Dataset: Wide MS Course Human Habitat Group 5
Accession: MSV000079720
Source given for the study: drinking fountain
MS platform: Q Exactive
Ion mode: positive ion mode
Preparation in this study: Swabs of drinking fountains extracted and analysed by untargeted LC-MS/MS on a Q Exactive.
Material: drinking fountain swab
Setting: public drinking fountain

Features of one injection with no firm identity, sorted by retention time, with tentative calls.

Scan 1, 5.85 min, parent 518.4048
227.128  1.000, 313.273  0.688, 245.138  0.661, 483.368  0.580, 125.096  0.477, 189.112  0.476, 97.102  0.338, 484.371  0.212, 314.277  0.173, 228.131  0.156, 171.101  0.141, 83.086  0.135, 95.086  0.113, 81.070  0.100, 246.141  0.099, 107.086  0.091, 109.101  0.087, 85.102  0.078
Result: Best ion formula, uncertain: C28H56NO7+.
Peaks: m/z 81.070 C6H9+ | m/z 83.086 C6H11+ | m/z 85.102 C6H13+ | m/z 95.086 C7H11+ | m/z 97.102 C7H13+ | m/z 107.086 C8H11+ | m/z 109.101 C8H13+ | m/z 171.101 C9H15O3+ | m/z 189.112 C9H17O4+ | m/z 227.128 C12H19O4+ | m/z 245.138 C12H21O5+ | m/z 313.273 C19H37O3+ | m/z 483.368 C28H51O6+ (H2O + NH3 lost)

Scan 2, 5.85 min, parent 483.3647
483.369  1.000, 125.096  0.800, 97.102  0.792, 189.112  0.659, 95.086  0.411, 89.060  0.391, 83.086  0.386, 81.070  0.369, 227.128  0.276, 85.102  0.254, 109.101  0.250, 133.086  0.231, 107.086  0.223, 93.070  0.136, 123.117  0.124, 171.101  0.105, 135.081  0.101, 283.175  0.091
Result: Formula candidates: C28H51O6+ (97% of fragment height). Small ions: 123.117 C9H15+, 109.101 C8H13+, 107.086 C8H11+, 97.102 C7H13+, 95.086 C7H11+, 93.070 C7H9+, 89.060 C4H9O2+, 85.102 C6H13+, 83.086 C6H11+, 81.070 C6H9+. Often a marker: 89.060 (polyethylene glycol unit); isomers are possible.

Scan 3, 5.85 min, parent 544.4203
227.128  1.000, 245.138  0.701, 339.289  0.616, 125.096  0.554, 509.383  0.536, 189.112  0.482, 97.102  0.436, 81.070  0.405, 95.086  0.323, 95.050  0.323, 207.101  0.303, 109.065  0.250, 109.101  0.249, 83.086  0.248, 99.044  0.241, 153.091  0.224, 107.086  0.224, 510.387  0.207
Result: Best ion formula, uncertain: C30H58NO7+.
Peaks: m/z 81.070 C6H9+ | m/z 83.086 C6H11+ | m/z 95.050 C6H7O+ | m/z 95.086 C7H11+ | m/z 97.102 C7H13+ | m/z 99.044 C5H7O2+ | m/z 107.086 C8H11+ | m/z 109.065 C7H9O+ | m/z 109.101 C8H13+ | m/z 189.112 C9H17O4+ | m/z 207.101 C12H15O3+ | m/z 227.128 C12H19O4+ | m/z 245.138 C12H21O5+ | m/z 339.289 C21H39O3+ | m/z 509.383 C30H53O6+ (H2O + NH3 lost)

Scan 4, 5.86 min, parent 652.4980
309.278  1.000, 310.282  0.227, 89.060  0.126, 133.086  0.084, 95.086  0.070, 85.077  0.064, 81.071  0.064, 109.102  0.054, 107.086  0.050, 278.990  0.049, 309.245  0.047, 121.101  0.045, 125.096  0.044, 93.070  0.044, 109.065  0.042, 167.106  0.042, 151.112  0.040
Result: Tentatively CCCCCCCCC=CCCCCCCCC(=O)OCCOCCOCCOCCOCCOCCOCCOCCO or a related isomer (C34H66O10, [M+NH4]+). Confidence 0.54.
Chance of each structure for C34H66O10 [M+NH4]+: CCCCCCCCC=CCCCCCCCC(=O)OCCOCCOCCOCCOCCOCCOCCOCCO, p=0.54 | other, p=0.46
Peaks: m/z 81.071 C6H9+ | m/z 93.070 C7H9+ | m/z 95.086 C7H11+ | m/z 107.086 C8H11+ | m/z 109.065 C7H9O+ | m/z 109.102 C8H13+ | m/z 151.112 C10H15O+ | m/z 167.106 C10H15O2+ | m/z 309.278 C20H37O2+

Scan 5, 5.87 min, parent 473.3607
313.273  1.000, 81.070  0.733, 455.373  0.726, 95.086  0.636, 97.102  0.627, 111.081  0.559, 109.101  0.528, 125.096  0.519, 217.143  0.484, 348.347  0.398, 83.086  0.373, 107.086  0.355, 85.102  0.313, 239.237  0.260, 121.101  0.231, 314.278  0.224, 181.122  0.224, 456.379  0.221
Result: Best ion formula, uncertain: C30H49O4+. This scan alone may not settle the call. Confidence 0.89.
Peaks: m/z 81.070 C6H9+ | m/z 83.086 C6H11+ | m/z 85.102 C6H13+ | m/z 95.086 C7H11+ | m/z 97.102 C7H13+ | m/z 107.086 C8H11+ | m/z 109.101 C8H13+ | m/z 111.081 C7H11O+ | m/z 181.122 C11H17O2+ | m/z 217.143 C11H21O4+ | m/z 239.237 C16H31O+ | m/z 313.273 C19H37O3+ (C11H12O lost)

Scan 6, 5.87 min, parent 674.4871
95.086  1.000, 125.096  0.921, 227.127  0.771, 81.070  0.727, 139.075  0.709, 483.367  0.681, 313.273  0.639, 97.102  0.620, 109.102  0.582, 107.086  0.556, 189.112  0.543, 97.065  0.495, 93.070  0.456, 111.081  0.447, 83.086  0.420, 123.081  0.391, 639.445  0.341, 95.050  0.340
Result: Best ion formula, uncertain: C36H68NO10+. This scan alone may not settle the call. Confidence 0.57.
Peaks: m/z 81.070 C6H9+ | m/z 83.086 C6H11+ | m/z 93.070 C7H9+ | m/z 95.050 C6H7O+ | m/z 95.086 C7H11+ | m/z 97.065 C6H9O+ | m/z 97.102 C7H13+ | m/z 107.086 C8H11+ | m/z 109.102 C8H13+ | m/z 111.081 C7H11O+ | m/z 139.075 C8H11O2+ | m/z 189.112 C9H17O4+ | m/z 227.127 C12H19O4+ | m/z 313.273 C19H37O3+ | m/z 483.367 C28H51O6+ (C8H17NO4 lost) | m/z 639.445 C36H63O9+ (H2O + NH3 lost)

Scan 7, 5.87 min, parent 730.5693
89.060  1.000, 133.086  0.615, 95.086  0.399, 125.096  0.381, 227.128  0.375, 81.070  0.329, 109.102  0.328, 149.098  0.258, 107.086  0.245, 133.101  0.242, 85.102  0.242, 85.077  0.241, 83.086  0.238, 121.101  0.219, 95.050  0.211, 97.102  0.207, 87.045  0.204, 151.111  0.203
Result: Tentatively CCCCCCCCCCCCCCCOCCOCCOCCOCCOCCOCCOCCOCCOCCOCCOCCO or a related isomer (C37H76O12, [M+NH4]+). This scan alone may not settle the call. Confidence 0.51.
Chance of each structure for C37H76O12 [M+NH4]+: CCCCCCCCCCCCCCCOCCOCCOCCOCCOCCOCCOCCOCCOCCOCCOCCO, p=0.30 | other, p=0.70
Peaks: m/z 81.070 C6H9+ | m/z 83.086 C6H11+ | m/z 85.102 C6H13+ | m/z 87.045 C4H7O2+ | m/z 89.060 C4H9O2+ | m/z 95.050 C6H7O+ | m/z 95.086 C7H11+ | m/z 97.102 C7H13+ | m/z 107.086 C8H11+ | m/z 109.102 C8H13+ | m/z 151.111 C10H15O+ | m/z 227.128 C12H19O4+

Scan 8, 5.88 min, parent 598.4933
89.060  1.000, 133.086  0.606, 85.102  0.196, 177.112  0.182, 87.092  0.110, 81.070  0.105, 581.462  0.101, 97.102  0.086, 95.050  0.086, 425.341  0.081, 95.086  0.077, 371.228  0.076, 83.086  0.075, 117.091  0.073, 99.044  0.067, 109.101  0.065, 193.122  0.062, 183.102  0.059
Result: Small ions: 117.091 C6H13O2+, 109.101 C8H13+, 99.044 C5H7O2+, 97.102 C7H13+, 95.086 C7H11+, 95.050 C6H7O+, 89.060 C4H9O2+, 87.092 C4H11N2+, 85.102 C6H13+, 83.086 C6H11+, 81.070 C6H9+. Often a marker: 89.060 (polyethylene glycol unit); isomers are possible.

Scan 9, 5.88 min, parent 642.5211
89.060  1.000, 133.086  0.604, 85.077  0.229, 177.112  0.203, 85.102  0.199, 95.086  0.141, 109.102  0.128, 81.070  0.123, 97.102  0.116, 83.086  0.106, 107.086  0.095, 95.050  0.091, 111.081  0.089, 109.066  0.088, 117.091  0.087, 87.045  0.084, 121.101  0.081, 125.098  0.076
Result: Small ions: 109.102 C8H13+, 107.086 C8H11+, 97.102 C7H13+, 95.086 C7H11+, 95.050 C6H7O+, 89.060 C4H9O2+, 87.045 C4H7O2+, 85.102 C6H13+, 85.077 C4H9N2+, 83.086 C6H11+, 81.070 C6H9+. Often a marker: 89.060 (polyethylene glycol unit); isomers are possible.

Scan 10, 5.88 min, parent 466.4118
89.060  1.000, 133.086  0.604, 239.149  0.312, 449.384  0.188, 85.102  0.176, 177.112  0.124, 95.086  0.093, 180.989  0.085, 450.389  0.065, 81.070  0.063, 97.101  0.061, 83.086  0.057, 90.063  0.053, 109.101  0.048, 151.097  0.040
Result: Tentatively CCCCCCCCCCCCCCCOCCOCCOCCOCCOCCO or a related isomer (C25H52O6, [M+NH4]+). Confidence 0.52.
Chance of each structure for C25H52O6 [M+NH4]+: CCCCCCCCCCCCCCCOCCOCCOCCOCCOCCO, p=0.52 | other, p=0.48
Peaks: m/z 81.070 C6H9+ | m/z 83.086 C6H11+ | m/z 85.102 C6H13+ | m/z 95.086 C7H11+ | m/z 97.101 C7H13+ | m/z 109.101 C8H13+ | m/z 151.097 C6H15O4+ | m/z 239.149 C10H23O6+ | m/z 449.384 C25H53O6+ (NH3 lost)

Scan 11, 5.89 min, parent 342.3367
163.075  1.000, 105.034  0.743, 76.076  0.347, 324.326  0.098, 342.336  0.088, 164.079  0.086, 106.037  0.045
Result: Likely formula C21H43NO2 ([M+H]+, ion C21H44NO2+).

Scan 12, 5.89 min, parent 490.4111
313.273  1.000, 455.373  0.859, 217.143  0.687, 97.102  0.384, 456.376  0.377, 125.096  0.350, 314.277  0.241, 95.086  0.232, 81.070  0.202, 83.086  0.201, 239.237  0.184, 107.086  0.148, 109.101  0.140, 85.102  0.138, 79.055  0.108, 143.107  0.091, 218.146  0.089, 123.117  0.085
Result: Best ion formula, uncertain: C27H56NO6+.
Peaks: m/z 79.055 C6H7+ | m/z 81.070 C6H9+ | m/z 83.086 C6H11+ | m/z 85.102 C6H13+ | m/z 95.086 C7H11+ | m/z 97.102 C7H13+ | m/z 107.086 C8H11+ | m/z 109.101 C8H13+ | m/z 123.117 C9H15+ | m/z 143.107 C8H15O2+ | m/z 217.143 C11H21O4+ | m/z 239.237 C16H31O+ | m/z 313.273 C19H37O3+ (C8H19NO3 lost) | m/z 455.373 C27H51O5+ (H2O + NH3 lost)

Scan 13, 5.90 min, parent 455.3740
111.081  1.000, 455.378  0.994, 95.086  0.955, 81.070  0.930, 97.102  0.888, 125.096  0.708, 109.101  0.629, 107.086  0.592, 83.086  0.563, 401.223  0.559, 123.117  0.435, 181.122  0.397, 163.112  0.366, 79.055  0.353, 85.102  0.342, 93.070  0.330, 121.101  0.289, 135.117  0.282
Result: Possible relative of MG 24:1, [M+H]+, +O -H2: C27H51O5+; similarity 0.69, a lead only. Formula candidates: C27H51O5+ (91% of fragment height). The first would be C27H50O5 as [M+H]+. Assuming C27H51O5+: main product ions: 181.122 C11H17O2+, 163.112 C11H15O+, 135.117 C10H15+, 123.117 C9H15+, 111.081 C7H11O+, 109.101 C8H13+, 107.086 C8H11+, 97.102 C7H13+, 95.086 C7H11+, 93.070 C7H9+, 85.102 C6H13+, 83.086 C6H11+, 81.070 C6H9+, 79.055 C6H7+.

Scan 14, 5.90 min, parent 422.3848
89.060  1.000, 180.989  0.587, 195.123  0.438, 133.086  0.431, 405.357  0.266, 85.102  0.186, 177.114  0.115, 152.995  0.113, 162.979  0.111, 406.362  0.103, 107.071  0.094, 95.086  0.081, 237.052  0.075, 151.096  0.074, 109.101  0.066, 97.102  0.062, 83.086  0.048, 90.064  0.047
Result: Tentatively 2-[2-[2-(2-pentadecoxyethoxy)ethoxy]ethoxy]ethanol, CCCCCCCCCCCCCCCOCCOCCOCCOCCO or a related isomer (C23H48O5, [M+NH4]+). Confidence 0.50.
Chance of each structure for C23H48O5 [M+NH4]+: 2-[2-[2-(2-pentadecoxyethoxy)ethoxy]ethoxy]ethanol, CCCCCCCCCCCCCCCOCCOCCOCCOCCO, p=0.42 | other, p=0.58
Peaks: m/z 83.086 C6H11+ | m/z 85.102 C6H13+ | m/z 95.086 C7H11+ | m/z 97.102 C7H13+ | m/z 107.071 C4H11O3+ | m/z 109.101 C8H13+ | m/z 151.096 C6H15O4+ | m/z 195.123 C8H19O5+ | m/z 405.357 C23H49O5+ (NH3 lost)

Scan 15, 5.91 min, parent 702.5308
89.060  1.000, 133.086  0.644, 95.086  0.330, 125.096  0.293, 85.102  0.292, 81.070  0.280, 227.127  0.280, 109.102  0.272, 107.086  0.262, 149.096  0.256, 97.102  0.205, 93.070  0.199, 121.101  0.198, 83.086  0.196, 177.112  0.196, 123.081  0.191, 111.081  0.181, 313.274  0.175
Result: Best ion formula, uncertain: C35H76NO12+. This scan alone may not settle the call. Confidence 0.72.
Peaks: m/z 81.070 C6H9+ | m/z 83.086 C6H11+ | m/z 85.102 C6H13+ | m/z 89.060 C4H9O2+ | m/z 93.070 C7H9+ | m/z 95.086 C7H11+ | m/z 97.102 C7H13+ | m/z 107.086 C8H11+ | m/z 109.102 C8H13+ | m/z 111.081 C7H11O+ | m/z 177.112 C8H17O4+ | m/z 227.127 C12H19O4+ | m/z 313.274 C19H37O3+

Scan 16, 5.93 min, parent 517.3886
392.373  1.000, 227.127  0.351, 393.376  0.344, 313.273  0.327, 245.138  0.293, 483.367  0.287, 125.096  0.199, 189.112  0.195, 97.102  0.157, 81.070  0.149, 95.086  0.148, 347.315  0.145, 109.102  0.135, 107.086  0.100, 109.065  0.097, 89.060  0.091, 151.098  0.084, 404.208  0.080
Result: Small ions: 109.102 C8H13+, 109.065 C7H9O+, 107.086 C8H11+, 97.102 C7H13+, 95.086 C7H11+, 89.060 C4H9O2+, 81.070 C6H9+.

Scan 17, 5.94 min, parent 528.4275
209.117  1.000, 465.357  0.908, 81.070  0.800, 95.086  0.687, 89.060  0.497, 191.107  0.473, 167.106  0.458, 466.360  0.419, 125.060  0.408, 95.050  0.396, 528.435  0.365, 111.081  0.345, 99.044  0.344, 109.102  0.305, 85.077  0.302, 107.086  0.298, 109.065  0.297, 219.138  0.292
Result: Formula candidates: C30H58NO6+ (87% of fragment height). Small ions: 109.102 C8H13+, 109.065 C7H9O+, 107.086 C8H11+, 99.044 C5H7O2+, 95.086 C7H11+, 95.050 C6H7O+, 89.060 C4H9O2+, 85.077 C4H9N2+, 81.070 C6H9+. Often a marker: 89.060 (polyethylene glycol unit); isomers are possible.

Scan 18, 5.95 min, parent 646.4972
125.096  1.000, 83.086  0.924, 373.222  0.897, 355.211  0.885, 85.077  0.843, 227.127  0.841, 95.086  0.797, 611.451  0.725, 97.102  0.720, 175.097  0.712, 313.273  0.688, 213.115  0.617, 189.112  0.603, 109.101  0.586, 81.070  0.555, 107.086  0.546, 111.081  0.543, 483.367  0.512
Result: Small ions: 109.101 C8H13+, 107.086 C8H11+, 97.102 C7H13+, 95.086 C7H11+, 85.077 C4H9N2+, 83.086 C6H11+, 81.070 C6H9+.

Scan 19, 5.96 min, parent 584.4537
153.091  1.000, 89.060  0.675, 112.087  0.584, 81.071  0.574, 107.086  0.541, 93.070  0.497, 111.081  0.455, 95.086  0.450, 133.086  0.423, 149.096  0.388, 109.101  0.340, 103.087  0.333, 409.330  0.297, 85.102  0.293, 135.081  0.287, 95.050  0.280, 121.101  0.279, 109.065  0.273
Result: Best ion formula, uncertain: C33H62NO7+. This scan alone may not settle the call. Confidence 0.86.
Peaks: m/z 81.071 C6H9+ | m/z 93.070 C7H9+ | m/z 95.050 C6H7O+ | m/z 95.086 C7H11+ | m/z 107.086 C8H11+ | m/z 109.065 C7H9O+ | m/z 109.101 C8H13+ | m/z 111.081 C7H11O+ | m/z 409.330 C25H45O4+ (C8H17NO3 lost)

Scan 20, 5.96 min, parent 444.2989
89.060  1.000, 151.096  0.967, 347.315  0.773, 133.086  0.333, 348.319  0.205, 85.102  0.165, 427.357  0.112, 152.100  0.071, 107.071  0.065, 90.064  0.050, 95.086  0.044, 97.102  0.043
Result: Likely 2-[2-(2-tetradecoxyethoxy)ethoxy]ethyl hydrogen sulfate, CCCCCCCCCCCCCCOCCOCCOCCOS(=O)(=O)O or a close isomer (C20H42O7S, [M+NH4]+). Class: Organic sulfuric acids and derivatives. Confidence 0.72.
Chance of each structure for C20H42O7S [M+NH4]+: 2-[2-(2-tetradecoxyethoxy)ethoxy]ethyl hydrogen sulfate, CCCCCCCCCCCCCCOCCOCCOCCOS(=O)(=O)O, p=0.72 | other, p=0.28
Peaks: m/z 85.102 C6H13+ | m/z 89.060 C4H9O2+ | m/z 95.086 C7H11+ | m/z 97.102 C7H13+ | m/z 107.071 C4H11O3+ | m/z 151.096 C6H15O4+ | m/z 347.315 C20H43O4+ (H3NO3S lost)

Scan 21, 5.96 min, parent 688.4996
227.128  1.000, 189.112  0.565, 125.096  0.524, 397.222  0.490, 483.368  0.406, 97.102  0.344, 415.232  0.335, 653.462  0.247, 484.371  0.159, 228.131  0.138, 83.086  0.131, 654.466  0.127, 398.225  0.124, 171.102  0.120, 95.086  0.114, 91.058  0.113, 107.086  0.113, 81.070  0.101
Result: Best ion formula, uncertain: C37H70NO10+.
Peaks: m/z 81.070 C6H9+ | m/z 83.086 C6H11+ | m/z 95.086 C7H11+ | m/z 97.102 C7H13+ | m/z 107.086 C8H11+ | m/z 171.102 C9H15O3+ | m/z 189.112 C9H17O4+ | m/z 227.128 C12H19O4+ | m/z 415.232 C21H35O8+ | m/z 483.368 C28H51O6+ | m/z 653.462 C37H65O9+ (H2O + NH3 lost)

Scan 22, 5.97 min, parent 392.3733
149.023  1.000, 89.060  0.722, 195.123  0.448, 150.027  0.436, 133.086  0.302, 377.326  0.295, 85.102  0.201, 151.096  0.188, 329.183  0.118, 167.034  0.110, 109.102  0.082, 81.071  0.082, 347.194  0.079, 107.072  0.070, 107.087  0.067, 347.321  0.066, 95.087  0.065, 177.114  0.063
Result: Best ion formula, uncertain: C22H50NO4+.

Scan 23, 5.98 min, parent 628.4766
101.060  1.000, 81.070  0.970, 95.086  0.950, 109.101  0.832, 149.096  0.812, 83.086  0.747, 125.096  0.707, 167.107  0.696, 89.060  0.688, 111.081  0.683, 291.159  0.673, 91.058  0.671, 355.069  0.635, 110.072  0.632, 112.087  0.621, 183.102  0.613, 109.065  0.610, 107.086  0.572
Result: Best ion formula, uncertain: C35H66NO8+. Another ion of the same compound would help confirm this. Confidence 0.76.
Peaks: m/z 81.070 C6H9+ | m/z 83.086 C6H11+ | m/z 95.086 C7H11+ | m/z 101.060 C5H9O2+ | m/z 107.086 C8H11+ | m/z 109.065 C7H9O+ | m/z 109.101 C8H13+ | m/z 111.081 C7H11O+ | m/z 167.107 C10H15O2+ | m/z 183.102 C10H15O3+ | m/z 291.159 C17H23O4+

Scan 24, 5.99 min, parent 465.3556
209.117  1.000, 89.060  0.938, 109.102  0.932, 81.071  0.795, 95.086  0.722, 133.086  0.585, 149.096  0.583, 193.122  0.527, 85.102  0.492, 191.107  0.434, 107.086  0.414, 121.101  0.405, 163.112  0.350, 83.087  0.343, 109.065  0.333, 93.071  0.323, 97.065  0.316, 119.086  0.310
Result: Small ions: 119.086 C9H11+, 109.102 C8H13+, 109.065 C7H9O+, 107.086 C8H11+, 97.065 C6H9O+, 95.086 C7H11+, 89.060 C4H9O2+, 85.102 C6H13+, 81.071 C6H9+. Often a marker: 89.060 (polyethylene glycol unit); isomers are possible.

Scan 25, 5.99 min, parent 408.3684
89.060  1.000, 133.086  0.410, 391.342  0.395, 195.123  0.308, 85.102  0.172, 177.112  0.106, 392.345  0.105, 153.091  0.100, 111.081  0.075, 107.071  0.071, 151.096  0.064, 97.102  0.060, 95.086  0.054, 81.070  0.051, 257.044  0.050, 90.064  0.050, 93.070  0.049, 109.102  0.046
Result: Tentatively 2-[2-[2-(2-tetradecoxyethoxy)ethoxy]ethoxy]ethanol, CCCCCCCCCCCCCCOCCOCCOCCOCCO or a related isomer (C22H46O5, [M+NH4]+). Confidence 0.69.
Chance of each structure for C22H46O5 [M+NH4]+: 2-[2-[2-(2-tetradecoxyethoxy)ethoxy]ethoxy]ethanol, CCCCCCCCCCCCCCOCCOCCOCCOCCO, p=0.69 | other, p=0.31
Peaks: m/z 81.070 C6H9+ | m/z 85.102 C6H13+ | m/z 93.070 C7H9+ | m/z 95.086 C7H11+ | m/z 97.102 C7H13+ | m/z 107.071 C4H11O3+ | m/z 109.102 C8H13+ | m/z 111.081 C7H11O+ | m/z 151.096 C6H15O4+ | m/z 195.123 C8H19O5+ | m/z 391.342 C22H47O5+ (NH3 lost)
